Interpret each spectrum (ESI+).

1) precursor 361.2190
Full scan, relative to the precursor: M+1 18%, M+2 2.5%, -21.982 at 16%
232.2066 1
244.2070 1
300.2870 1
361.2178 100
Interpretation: Ion formula C16H34NaO7+; adduct and structure open. This ion alone may not settle the call. tR 6.1 min. CE 40.

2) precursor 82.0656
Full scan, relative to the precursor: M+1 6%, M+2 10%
53.0029 3
53.0393 4
55.0548 100 C4H7+ loss of HCN
62.0242 11
71.0296 26
Interpretation: Ion formula probably C5H8N+. Estimated probability 0.64. tR 6.1 min. CE 40.

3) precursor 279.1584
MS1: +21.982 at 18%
55.0548 48 C4H7+
67.0547 51 C5H7+
69.0703 65 C5H9+
81.0702 73 C6H9+ loss of C10H14O4
83.0859 45 C6H11+ loss of C10H12O4
95.0857 71 C7H11+ loss of C9H12O4
109.1015 41 C8H13+ loss of C8H10O4
149.0233 93 C8H5O3+ loss of C8H18O
245.2263 63
263.2366 100
Interpretation: Likely formula C16H22O4 ([M+H]+, ion C16H23O4+). Estimated probability 0.98. tR 6.1 min. CE 40.
Ranked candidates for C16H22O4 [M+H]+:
  Dibutyl phthalate, CCCCOC(=O)c1ccccc1C(=O)OCCCC (0.30)
  Diisobutyl phthalate, CC(C)COC(=O)c1ccccc1C(=O)OCC(C)C (0.11)
  not listed (0.59)

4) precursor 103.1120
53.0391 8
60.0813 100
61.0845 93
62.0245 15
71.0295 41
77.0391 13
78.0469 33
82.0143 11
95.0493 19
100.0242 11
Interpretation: Fragments with one fitting formula: 60.0813 C3H10N+. The spectrum may be mixed. tR 6.1 min. CE 40.

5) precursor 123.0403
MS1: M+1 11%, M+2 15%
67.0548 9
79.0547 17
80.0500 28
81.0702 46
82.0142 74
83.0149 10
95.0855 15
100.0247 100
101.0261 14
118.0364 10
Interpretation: Reads as magnesium adduct ion (MgC4H7N2O+). Estimated probability 0.75. tR 6.1 min. CE 40.

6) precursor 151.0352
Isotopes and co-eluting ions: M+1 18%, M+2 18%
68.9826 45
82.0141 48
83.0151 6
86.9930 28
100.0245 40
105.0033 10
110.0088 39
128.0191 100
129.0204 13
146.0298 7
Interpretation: Reads as magnesium adduct ion (MgC5H7N2O2+). Estimated probability 0.79. tR 6.1 min. CE 40.

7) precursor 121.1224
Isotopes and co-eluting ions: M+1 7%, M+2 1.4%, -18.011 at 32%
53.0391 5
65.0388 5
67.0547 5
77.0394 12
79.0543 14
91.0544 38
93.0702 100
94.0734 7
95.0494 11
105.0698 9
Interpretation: Unknown. tR 6.1 min. CE 40.

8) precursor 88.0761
53.0026 2
55.0548 5
56.0500 3 C3H6N+ loss of CH4O
60.0450 4 C2H6NO+ loss of C2H4
70.0657 9 C4H8N+ loss of H2O
72.0448 27 C3H6NO+ loss of CH4
72.9982 2
88.0761 100 C4H10NO+ (precursor)
Interpretation: Likely formula C4H9NO ([M+H]+, ion C4H10NO+). Estimated probability 0.87. The spectrum may be mixed. tR 6.1 min. CE 40.
Ranked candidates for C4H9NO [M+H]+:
  Butyramide, CCCC(N)=O (0.18)
  Dimethylacetamide, CC(=O)N(C)C (0.15)
  Isobutyramide, CC(C)C(N)=O (0.06)
  3-aminobut-3-en-1-ol, C=C(N)CCO (0.06)
  not listed (0.55)

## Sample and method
Species: Homo sapiens
Instrument: Thermo Orbitrap Exploris 120
Material: whole blood
Method: positive ion mode, C18
Run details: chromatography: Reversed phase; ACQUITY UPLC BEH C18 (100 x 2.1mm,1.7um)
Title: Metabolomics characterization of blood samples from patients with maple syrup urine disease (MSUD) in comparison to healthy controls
